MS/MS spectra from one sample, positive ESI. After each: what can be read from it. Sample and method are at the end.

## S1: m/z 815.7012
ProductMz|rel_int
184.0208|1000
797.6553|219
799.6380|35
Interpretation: Ion formula probably C47H96N2O6P+. Much of the strong signal is not assigned to this ion. Eluted at 24.2 min.

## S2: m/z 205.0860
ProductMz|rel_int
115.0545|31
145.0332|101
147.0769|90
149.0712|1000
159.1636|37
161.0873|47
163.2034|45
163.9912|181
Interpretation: Ion formula probably C12H13O3+. This scan alone may not settle the call. Much of the strong signal is not assigned to this ion. Eluted at 24.2 min.

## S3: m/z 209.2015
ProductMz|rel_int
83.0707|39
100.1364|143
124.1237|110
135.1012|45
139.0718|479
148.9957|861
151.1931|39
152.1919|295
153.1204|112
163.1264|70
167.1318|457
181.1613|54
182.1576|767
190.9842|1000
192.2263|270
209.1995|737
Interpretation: Composition C13H25N2+; not identified further. This scan alone may not settle the call. Much of the strong signal is not assigned to this ion. Eluted at 24.5 min.

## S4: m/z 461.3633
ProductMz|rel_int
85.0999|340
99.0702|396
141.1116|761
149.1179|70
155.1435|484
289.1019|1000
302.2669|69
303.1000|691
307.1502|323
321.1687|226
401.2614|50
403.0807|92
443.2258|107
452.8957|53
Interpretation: Composition C29H49O4+; not identified further. This scan alone may not settle the call. Much of the strong signal is not assigned to this ion. Eluted at 24.5 min.

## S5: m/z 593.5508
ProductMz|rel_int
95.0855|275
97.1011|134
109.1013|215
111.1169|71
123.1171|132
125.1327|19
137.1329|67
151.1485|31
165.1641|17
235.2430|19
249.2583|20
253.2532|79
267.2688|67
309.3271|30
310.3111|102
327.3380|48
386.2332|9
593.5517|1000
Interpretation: Ion formula probably C38H73O4+. Eluted at 24.5 min.

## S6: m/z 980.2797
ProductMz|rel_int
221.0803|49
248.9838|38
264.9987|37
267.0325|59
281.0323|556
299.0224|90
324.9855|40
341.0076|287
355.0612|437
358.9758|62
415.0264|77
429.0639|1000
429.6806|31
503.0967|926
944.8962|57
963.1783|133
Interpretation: Reads as siloxane background ion. This scan alone may not settle the call. Eluted at 24.6 min.

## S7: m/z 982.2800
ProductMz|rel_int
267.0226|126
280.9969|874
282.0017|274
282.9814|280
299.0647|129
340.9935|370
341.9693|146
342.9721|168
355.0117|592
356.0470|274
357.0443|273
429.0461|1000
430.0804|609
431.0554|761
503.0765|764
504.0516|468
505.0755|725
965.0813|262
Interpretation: Reads as siloxane background ion. This scan alone may not settle the call. Eluted at 24.6 min.

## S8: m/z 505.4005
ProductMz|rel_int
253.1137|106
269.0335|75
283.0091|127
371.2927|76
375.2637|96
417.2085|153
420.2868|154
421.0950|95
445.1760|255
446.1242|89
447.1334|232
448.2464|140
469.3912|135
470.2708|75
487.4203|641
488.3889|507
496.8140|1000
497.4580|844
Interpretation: Ion formula probably C30H53N2O4+. This scan alone may not settle the call. Much of the strong signal is not assigned to this ion. Eluted at 24.8 min.

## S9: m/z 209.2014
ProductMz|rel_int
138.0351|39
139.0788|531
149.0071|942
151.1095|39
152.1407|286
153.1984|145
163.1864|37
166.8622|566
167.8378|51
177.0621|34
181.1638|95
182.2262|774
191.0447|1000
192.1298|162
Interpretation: Ion formula probably C13H25N2+. This scan alone may not settle the call. Much of the strong signal is not assigned to this ion. Eluted at 24.8 min.

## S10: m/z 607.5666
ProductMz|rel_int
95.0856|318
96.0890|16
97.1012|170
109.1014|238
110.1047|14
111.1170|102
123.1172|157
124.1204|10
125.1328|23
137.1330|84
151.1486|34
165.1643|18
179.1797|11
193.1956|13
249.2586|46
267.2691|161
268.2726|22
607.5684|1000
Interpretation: Fragments: 267.2691 C18H35O+, 109.1014 C8H13+, 97.1012 C7H13+, 95.0856 C7H11+. Composition C39H75O4+; not identified further. Eluted at 24.9 min.

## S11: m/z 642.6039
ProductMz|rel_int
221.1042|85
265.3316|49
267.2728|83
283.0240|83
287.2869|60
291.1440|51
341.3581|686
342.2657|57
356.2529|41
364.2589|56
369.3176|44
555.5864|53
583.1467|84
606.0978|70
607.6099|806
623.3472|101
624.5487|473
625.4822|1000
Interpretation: Ion formula probably C39H80NO5+. Eluted at 24.9 min.

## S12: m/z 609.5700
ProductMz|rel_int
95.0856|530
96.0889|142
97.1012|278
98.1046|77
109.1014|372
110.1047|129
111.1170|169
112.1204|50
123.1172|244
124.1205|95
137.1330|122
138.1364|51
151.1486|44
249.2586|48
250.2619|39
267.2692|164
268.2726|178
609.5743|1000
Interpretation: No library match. Formula: undetermined. By mass alone: 123.1172 C9H15+, 111.1170 C8H15+, 109.1014 C8H13+, 97.1012 C7H13+, 95.0856 C7H11+. Eluted at 24.9 min.

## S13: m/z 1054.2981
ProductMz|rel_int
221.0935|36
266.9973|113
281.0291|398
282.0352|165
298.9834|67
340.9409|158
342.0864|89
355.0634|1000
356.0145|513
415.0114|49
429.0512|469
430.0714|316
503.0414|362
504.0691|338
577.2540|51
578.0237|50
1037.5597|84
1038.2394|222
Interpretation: Reads as siloxane background ion. This scan alone may not settle the call. Eluted at 25.0 min.

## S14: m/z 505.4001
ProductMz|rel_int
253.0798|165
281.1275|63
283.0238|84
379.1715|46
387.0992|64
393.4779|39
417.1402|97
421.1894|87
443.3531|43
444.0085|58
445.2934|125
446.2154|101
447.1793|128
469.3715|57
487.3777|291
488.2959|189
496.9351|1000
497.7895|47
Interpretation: Ion formula probably C30H53N2O4+. This scan alone may not settle the call. Much of the strong signal is not assigned to this ion. Eluted at 25.2 min.

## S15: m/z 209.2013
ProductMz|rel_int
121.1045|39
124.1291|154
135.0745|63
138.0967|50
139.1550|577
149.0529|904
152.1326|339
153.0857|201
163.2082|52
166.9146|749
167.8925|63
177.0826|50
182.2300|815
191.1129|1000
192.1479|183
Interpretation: Composition C13H25N2+; not identified further. This scan alone may not settle the call. Much of the strong signal is not assigned to this ion. Eluted at 25.2 min.

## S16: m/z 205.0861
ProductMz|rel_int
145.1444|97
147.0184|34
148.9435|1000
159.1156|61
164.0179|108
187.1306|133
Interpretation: Composition C12H13O3+; not identified further. This scan alone may not settle the call. Much of the strong signal is not assigned to this ion. Eluted at 25.2 min.

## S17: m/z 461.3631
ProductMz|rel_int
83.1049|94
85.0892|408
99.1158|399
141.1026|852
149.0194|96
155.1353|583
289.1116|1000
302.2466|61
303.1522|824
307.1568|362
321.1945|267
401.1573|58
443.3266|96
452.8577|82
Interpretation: Composition C29H49O4+; not identified further. This scan alone may not settle the call. Much of the strong signal is not assigned to this ion. Eluted at 25.2 min.

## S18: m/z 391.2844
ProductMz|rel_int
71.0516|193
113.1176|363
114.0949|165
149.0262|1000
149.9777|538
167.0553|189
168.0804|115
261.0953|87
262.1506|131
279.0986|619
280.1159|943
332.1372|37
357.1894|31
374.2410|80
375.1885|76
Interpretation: Ion formula probably C24H39O4+. Much of the strong signal is not assigned to this ion. Eluted at 25.3 min.

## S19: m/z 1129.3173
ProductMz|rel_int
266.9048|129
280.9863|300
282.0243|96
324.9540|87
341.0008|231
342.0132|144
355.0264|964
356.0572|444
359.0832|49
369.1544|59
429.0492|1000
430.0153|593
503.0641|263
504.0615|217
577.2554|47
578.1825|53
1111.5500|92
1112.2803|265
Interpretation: Reads as siloxane background ion. This scan alone may not settle the call. Eluted at 25.4 min.

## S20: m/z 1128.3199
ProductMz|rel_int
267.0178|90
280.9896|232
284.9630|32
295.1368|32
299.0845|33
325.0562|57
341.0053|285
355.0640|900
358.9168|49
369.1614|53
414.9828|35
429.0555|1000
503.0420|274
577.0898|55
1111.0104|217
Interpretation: Reads as siloxane background ion. This scan alone may not settle the call. Eluted at 25.4 min.

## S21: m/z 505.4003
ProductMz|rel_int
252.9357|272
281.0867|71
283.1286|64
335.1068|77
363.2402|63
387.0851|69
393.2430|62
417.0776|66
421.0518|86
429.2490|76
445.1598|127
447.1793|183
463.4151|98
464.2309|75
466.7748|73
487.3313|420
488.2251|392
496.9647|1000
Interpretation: Ion formula probably C30H53N2O4+. This scan alone may not settle the call. Much of the strong signal is not assigned to this ion. Eluted at 25.6 min.

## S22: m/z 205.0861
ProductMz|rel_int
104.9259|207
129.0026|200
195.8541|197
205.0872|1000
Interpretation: Ion formula probably C12H13O3+. Eluted at 25.6 min.

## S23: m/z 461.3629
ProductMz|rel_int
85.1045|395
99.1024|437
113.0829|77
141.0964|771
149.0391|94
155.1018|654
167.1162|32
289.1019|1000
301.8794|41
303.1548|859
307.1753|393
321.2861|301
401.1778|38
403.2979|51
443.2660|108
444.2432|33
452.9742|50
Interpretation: Composition C29H49O4+; not identified further. This scan alone may not settle the call. Much of the strong signal is not assigned to this ion. Eluted at 25.6 min.

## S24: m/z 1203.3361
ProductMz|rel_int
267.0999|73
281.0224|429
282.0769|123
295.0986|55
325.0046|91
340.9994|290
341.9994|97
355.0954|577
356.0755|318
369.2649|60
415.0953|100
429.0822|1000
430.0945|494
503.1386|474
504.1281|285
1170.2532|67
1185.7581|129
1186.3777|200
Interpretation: Reads as siloxane background ion. This scan alone may not settle the call. Eluted at 25.7 min.

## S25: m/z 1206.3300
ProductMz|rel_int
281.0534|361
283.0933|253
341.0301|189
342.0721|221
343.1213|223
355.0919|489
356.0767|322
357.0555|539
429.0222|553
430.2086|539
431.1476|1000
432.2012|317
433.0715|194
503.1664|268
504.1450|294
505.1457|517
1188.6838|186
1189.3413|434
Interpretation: Reads as siloxane background ion. This scan alone may not settle the call. Eluted at 25.8 min.

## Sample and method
Source: Homo sapiens
Instrument: LTQ Velos ETD
Sample: method: LC-MS/MS lipidomics, positive mode; material: cerebrospinal fluid; clinical group: reference population, no known metabolic disease
Study: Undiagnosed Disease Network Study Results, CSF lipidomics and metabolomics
